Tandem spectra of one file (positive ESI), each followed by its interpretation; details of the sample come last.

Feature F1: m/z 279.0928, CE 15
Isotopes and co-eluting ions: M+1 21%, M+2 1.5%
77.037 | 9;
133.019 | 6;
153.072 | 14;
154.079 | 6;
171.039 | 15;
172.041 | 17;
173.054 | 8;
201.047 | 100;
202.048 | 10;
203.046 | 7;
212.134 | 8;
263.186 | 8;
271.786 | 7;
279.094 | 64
Best structure, with high confidence: Triphenylphosphine oxide, O=P(c1ccccc1)(c1ccccc1)c1ccccc1 (C18H15OP, [M+H]+). This scan alone may not settle the call. Elutes at 3.0 min.
Structure candidates for C18H15OP [M+H]+, most likely first: 0.93 Triphenylphosphine oxide, O=P(c1ccccc1)(c1ccccc1)c1ccccc1 | 0.07 other
Annotated peaks: 201.047 C12H10OP+ (*P(=O)(c1ccccc1)c1ccccc1) | 279.094 C18H16OP+ precursor

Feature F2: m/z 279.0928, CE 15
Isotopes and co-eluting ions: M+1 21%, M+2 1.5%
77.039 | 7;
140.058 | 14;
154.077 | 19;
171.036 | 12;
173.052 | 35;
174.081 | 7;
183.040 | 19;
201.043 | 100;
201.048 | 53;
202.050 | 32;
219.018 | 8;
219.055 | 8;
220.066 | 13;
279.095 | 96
[M+H]+ of C18H15OP; best candidate, uncertain: Triphenylphosphine oxide, O=P(c1ccccc1)(c1ccccc1)c1ccccc1. Elutes at 3.0 min.

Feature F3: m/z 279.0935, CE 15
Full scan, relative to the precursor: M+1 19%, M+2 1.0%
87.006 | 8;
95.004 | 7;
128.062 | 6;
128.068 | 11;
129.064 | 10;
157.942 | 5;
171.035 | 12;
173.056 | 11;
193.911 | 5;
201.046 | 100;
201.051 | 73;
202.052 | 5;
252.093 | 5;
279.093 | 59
[M+H]+ of C18H15OP; best candidate, uncertain: Triphenylphosphine oxide, O=P(c1ccccc1)(c1ccccc1)c1ccccc1. This scan alone may not settle the call. Elutes at 3.3 min.
Structure candidates for C18H15OP [M+H]+, most likely first: 0.67 Triphenylphosphine oxide, O=P(c1ccccc1)(c1ccccc1)c1ccccc1 | 0.33 other
Annotated peaks: 201.046 C12H10OP+ | 279.093 C18H16OP+ precursor

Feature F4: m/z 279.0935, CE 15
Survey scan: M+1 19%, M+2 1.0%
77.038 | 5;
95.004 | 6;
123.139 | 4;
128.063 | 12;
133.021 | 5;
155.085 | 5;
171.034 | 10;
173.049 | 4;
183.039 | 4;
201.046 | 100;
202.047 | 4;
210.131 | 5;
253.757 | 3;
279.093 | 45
Likely Triphenylphosphine oxide, O=P(c1ccccc1)(c1ccccc1)c1ccccc1 (C18H15OP, [M+H]+). Elutes at 3.3 min.
Structure candidates for C18H15OP [M+H]+, most likely first: 0.72 Triphenylphosphine oxide, O=P(c1ccccc1)(c1ccccc1)c1ccccc1 | 0.28 other
Annotated peaks: 201.046 C12H10OP+ (*P(=O)(c1ccccc1)c1ccccc1) | 279.093 C18H16OP+ precursor

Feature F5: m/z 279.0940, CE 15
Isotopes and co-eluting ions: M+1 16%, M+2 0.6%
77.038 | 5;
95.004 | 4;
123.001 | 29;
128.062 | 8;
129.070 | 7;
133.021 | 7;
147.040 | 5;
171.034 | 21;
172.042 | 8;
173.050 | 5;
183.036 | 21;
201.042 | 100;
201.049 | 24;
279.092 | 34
[M+H]+ of C18H15OP; best candidate, uncertain: Triphenylphosphine oxide, O=P(c1ccccc1)(c1ccccc1)c1ccccc1. Much of the strong signal is not assigned to this ion. Elutes at 3.5 min.

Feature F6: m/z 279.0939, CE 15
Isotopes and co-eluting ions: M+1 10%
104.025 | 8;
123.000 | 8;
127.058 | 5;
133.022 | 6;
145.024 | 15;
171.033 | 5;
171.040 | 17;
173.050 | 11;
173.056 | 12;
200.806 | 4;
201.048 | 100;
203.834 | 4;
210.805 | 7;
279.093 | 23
Likely Triphenylphosphine oxide, O=P(c1ccccc1)(c1ccccc1)c1ccccc1 (C18H15OP, [M+H]+). Much of the strong signal is not assigned to this ion. Elutes at 3.7 min.

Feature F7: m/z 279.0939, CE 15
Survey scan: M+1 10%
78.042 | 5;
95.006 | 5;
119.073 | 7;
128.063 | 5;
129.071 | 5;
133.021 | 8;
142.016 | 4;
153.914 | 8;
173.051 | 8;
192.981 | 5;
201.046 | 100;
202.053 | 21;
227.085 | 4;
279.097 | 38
[M+H]+ of C18H15OP; best candidate, uncertain: Triphenylphosphine oxide, O=P(c1ccccc1)(c1ccccc1)c1ccccc1. Elutes at 3.7 min.
Structure candidates for C18H15OP [M+H]+, most likely first: 0.69 Triphenylphosphine oxide, O=P(c1ccccc1)(c1ccccc1)c1ccccc1 | 0.31 other
Annotated peaks: 201.046 C12H10OP+

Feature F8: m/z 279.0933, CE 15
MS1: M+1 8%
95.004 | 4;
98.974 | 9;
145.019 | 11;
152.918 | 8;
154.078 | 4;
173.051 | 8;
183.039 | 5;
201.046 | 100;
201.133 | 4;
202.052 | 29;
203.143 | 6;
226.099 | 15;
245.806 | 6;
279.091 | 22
[M+H]+ of C18H15OP; best candidate, uncertain: Triphenylphosphine oxide, O=P(c1ccccc1)(c1ccccc1)c1ccccc1. This scan alone may not settle the call. Elutes at 3.9 min.
Structure candidates for C18H15OP [M+H]+, most likely first: 0.58 Triphenylphosphine oxide, O=P(c1ccccc1)(c1ccccc1)c1ccccc1 | 0.42 other
Annotated peaks: 201.046 C12H10OP+ | 279.091 C18H16OP+ precursor

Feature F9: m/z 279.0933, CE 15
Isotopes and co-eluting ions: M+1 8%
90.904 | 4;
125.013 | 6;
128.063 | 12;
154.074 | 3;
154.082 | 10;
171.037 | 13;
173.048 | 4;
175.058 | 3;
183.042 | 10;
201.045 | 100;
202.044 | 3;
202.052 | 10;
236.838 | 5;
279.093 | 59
[M+H]+ of C18H15OP; best candidate, uncertain: Triphenylphosphine oxide, O=P(c1ccccc1)(c1ccccc1)c1ccccc1. Elutes at 3.9 min.
Structure candidates for C18H15OP [M+H]+, most likely first: 0.69 Triphenylphosphine oxide, O=P(c1ccccc1)(c1ccccc1)c1ccccc1 | 0.31 other
Annotated peaks: 125.013 C6H6OP+ | 201.045 C12H10OP+ | 279.093 C18H16OP+ precursor

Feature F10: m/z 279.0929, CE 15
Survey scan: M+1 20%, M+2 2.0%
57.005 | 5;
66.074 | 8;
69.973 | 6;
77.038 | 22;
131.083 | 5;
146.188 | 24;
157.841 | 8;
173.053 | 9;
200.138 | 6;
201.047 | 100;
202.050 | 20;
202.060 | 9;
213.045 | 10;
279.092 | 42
Likely Triphenylphosphine oxide, O=P(c1ccccc1)(c1ccccc1)c1ccccc1 (C18H15OP, [M+H]+). Elutes at 4.0 min.
Structure candidates for C18H15OP [M+H]+, most likely first: 0.84 Triphenylphosphine oxide, O=P(c1ccccc1)(c1ccccc1)c1ccccc1 | 0.16 other
Annotated peaks: 201.047 C12H10OP+ (*P(=O)(c1ccccc1)c1ccccc1) | 213.045 C13H10OP+ | 279.092 C18H16OP+ precursor

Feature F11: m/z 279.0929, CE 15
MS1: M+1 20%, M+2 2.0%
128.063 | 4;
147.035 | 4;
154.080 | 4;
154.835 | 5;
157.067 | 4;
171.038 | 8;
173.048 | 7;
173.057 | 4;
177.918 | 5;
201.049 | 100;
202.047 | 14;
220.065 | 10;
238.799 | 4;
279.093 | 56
The ion is C18H16OP+. This scan alone may not settle the call. Much of the strong signal is not assigned to this ion. Elutes at 4.0 min.

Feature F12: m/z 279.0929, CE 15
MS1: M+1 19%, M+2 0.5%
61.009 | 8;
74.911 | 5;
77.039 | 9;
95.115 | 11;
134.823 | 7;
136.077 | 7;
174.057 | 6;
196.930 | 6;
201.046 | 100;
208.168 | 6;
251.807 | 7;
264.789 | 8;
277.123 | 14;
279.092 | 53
Likely Triphenylphosphine oxide, O=P(c1ccccc1)(c1ccccc1)c1ccccc1 (C18H15OP, [M+H]+). Elutes at 4.4 min.
Structure candidates for C18H15OP [M+H]+, most likely first: 0.84 Triphenylphosphine oxide, O=P(c1ccccc1)(c1ccccc1)c1ccccc1 | 0.16 other
Annotated peaks: 201.046 C12H10OP+ (*P(=O)(c1ccccc1)c1ccccc1) | 279.092 C18H16OP+ precursor

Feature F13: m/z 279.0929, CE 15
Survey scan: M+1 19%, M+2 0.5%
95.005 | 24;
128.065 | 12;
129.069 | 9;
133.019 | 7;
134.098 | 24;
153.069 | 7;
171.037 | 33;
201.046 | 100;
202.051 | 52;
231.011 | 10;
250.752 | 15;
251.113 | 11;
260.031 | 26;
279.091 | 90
Likely Triphenylphosphine oxide, O=P(c1ccccc1)(c1ccccc1)c1ccccc1 (C18H15OP, [M+H]+). Elutes at 4.4 min.
Structure candidates for C18H15OP [M+H]+, most likely first: 0.84 Triphenylphosphine oxide, O=P(c1ccccc1)(c1ccccc1)c1ccccc1 | 0.16 other
Annotated peaks: 201.046 C12H10OP+ (*P(=O)(c1ccccc1)c1ccccc1) | 279.091 C18H16OP+ precursor

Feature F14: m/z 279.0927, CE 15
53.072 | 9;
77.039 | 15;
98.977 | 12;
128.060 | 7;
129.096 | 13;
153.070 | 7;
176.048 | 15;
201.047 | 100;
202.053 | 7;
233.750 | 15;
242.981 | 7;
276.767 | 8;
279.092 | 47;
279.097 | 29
Likely Triphenylphosphine oxide, O=P(c1ccccc1)(c1ccccc1)c1ccccc1 (C18H15OP, [M+H]+). Elutes at 4.5 min.
Structure candidates for C18H15OP [M+H]+, most likely first: 0.84 Triphenylphosphine oxide, O=P(c1ccccc1)(c1ccccc1)c1ccccc1 | 0.16 other
Annotated peaks: 201.047 C12H10OP+ (*P(=O)(c1ccccc1)c1ccccc1) | 279.092 C18H16OP+ precursor

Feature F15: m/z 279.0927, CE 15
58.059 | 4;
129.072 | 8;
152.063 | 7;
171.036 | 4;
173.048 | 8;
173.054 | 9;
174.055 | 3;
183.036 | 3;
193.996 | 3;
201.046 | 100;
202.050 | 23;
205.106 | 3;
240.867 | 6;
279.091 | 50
[M+H]+ of C18H15OP; best candidate, uncertain: Triphenylphosphine oxide, O=P(c1ccccc1)(c1ccccc1)c1ccccc1. This scan alone may not settle the call. Elutes at 4.5 min.
Structure candidates for C18H15OP [M+H]+, most likely first: 0.58 Triphenylphosphine oxide, O=P(c1ccccc1)(c1ccccc1)c1ccccc1 | 0.42 other
Annotated peaks: 201.046 C12H10OP+ | 279.091 C18H16OP+ precursor

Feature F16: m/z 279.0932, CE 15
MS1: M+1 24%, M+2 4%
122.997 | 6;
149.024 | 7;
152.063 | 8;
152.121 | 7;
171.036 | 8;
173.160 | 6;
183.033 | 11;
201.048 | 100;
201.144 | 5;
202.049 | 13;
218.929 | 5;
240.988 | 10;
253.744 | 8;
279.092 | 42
Likely formula C18H15OP ([M+H]+, ion C18H16OP+). This scan alone may not settle the call. Elutes at 4.7 min.
Structure candidates for C18H15OP [M+H]+, most likely first: 0.10 Triphenylphosphine oxide, O=P(c1ccccc1)(c1ccccc1)c1ccccc1 | 0.90 other
Annotated peaks: 201.048 C12H10OP+ | 279.092 C18H16OP+ precursor

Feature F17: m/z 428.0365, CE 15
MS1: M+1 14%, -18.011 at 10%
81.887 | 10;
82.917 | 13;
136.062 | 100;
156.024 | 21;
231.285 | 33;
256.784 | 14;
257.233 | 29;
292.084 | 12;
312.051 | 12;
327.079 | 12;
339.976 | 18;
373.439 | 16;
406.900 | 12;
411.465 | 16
The ion is C10H16N5O10P2+. This scan alone may not settle the call. Elutes at 4.8 min.

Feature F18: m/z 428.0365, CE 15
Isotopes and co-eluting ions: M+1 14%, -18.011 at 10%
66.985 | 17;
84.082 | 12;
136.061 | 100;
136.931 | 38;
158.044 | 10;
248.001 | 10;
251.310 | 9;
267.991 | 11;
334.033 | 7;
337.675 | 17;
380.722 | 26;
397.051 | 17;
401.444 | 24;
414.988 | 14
Tentatively Adenosine 3',5'-diphosphate, Nc1ncnc2c1ncn2C1OC(COP(=O)(O)O)C(OP(=O)(O)O)C1O or a related isomer (C10H15N5O10P2, [M+H]+). Elutes at 4.8 min.

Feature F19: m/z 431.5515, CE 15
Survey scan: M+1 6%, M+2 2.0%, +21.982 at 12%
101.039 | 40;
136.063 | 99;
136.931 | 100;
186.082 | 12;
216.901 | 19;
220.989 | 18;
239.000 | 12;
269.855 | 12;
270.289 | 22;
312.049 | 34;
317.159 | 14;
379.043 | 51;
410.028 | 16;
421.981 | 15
Reads as multiply charged ion. This ion alone may not settle the call. Elutes at 4.9 min.

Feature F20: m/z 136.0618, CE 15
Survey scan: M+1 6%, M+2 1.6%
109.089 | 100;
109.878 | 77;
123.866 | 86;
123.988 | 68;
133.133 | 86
Tentative composition C5H6N5+. Much of the strong signal is not assigned to this ion. Elutes at 4.9 min.

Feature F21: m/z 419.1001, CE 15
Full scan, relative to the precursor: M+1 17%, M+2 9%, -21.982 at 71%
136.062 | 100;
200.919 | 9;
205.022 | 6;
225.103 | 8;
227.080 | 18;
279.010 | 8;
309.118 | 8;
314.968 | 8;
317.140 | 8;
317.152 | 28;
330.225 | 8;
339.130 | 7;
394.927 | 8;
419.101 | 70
No confident match or formula. Elutes at 4.9 min.

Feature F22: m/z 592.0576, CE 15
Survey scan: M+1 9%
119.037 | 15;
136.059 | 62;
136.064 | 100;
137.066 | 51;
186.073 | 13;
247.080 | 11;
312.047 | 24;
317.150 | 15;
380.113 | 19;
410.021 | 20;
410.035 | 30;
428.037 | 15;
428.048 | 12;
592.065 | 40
Ranked ion formulas (unconfirmed): C16H24N3O17P2+ (score 0.42, explains 90%). Elutes at 5.0 min.

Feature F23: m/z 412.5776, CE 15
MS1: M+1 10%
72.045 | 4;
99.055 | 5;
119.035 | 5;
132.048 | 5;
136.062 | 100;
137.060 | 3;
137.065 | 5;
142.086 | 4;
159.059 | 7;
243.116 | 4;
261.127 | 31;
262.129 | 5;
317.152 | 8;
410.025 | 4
Reads as multiply charged ion. This ion alone may not settle the call. Elutes at 5.0 min.

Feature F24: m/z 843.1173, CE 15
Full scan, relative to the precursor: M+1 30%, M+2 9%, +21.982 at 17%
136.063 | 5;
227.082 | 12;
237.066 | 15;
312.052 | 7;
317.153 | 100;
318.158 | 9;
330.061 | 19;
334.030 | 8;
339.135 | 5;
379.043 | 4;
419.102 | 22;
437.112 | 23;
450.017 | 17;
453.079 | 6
Reads as multiply charged ion. This ion alone may not settle the call. Elutes at 5.0 min.

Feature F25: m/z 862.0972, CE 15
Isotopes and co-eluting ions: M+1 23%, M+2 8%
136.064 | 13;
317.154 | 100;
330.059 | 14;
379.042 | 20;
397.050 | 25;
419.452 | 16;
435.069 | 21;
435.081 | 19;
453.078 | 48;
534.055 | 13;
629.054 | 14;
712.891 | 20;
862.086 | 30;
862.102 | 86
Tentative composition C24H40KN7O17P3S+. Elutes at 5.0 min.
Structure candidates for C24H40N7O17P3S [M+K]+, most likely first: 0.30 Propionyl-CoA, CCC(=O)SCCNC(=O)CCNC(=O)C(O)C(C)(C)COP(=O)(O)OP(=O)(O)OCC1OC(n2cnc3c(N)ncnc32)C(O)C1OP(=O)(O)O | 0.12 CC(=O)CSCCNC(=O)CCNC(=O)C(O)C(C)(C)COP(=O)(O)OP(=O)(O)OCC1OC(n2cnc3c(N)ncnc32)C(O)C1OP(=O)(O)O | 0.58 other

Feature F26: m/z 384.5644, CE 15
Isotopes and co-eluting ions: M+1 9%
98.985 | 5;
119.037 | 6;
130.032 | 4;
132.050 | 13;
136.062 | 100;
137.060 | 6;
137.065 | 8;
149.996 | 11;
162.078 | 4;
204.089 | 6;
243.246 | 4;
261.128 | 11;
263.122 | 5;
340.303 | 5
Reads as multiply charged ion. This ion alone may not settle the call. Elutes at 5.0 min.

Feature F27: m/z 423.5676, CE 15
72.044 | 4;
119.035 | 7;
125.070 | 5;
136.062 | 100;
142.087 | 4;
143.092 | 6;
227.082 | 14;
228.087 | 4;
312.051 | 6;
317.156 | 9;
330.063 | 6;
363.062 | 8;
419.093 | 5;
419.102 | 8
Reads as multiply charged ion. This ion alone may not settle the call. Elutes at 5.0 min.

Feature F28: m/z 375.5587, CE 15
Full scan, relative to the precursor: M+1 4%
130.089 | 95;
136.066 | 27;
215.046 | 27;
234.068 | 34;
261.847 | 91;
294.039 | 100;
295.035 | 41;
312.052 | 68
Reads as multiply charged ion. This ion alone may not settle the call. Elutes at 5.0 min.

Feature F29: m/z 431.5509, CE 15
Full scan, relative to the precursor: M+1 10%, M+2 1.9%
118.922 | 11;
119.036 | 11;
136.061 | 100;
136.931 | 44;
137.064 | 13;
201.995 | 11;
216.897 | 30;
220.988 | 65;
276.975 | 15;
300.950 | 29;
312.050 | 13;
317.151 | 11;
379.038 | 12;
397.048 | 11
Reads as multiply charged ion. This ion alone may not settle the call. Elutes at 5.0 min.

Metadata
Acquired on: Waters SYNAPT G2-S
